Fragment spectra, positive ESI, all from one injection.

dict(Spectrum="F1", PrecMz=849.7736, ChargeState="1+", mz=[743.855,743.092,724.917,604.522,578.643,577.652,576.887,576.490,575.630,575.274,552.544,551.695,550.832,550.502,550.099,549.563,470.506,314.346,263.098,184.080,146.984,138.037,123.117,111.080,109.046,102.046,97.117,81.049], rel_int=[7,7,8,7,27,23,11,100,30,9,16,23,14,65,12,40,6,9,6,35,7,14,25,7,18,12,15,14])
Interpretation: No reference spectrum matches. No formula scored well. RT 48.3 min.

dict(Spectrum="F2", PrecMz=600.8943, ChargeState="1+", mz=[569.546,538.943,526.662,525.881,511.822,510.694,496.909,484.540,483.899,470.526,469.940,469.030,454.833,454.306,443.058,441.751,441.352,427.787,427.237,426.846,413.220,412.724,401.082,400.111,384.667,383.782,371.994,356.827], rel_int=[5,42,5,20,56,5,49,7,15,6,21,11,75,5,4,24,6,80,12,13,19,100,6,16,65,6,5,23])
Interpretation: Reads as inorganic or metal-containing ion. Confidence 0.65. RT 48.3 min.

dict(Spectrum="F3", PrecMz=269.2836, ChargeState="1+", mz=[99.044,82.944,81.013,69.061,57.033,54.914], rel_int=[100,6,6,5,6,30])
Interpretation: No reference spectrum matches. No formula scored well. RT 48.3 min.

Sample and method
Organism: Homo sapiens
MS platform: Orbitrap Eclipse
Sample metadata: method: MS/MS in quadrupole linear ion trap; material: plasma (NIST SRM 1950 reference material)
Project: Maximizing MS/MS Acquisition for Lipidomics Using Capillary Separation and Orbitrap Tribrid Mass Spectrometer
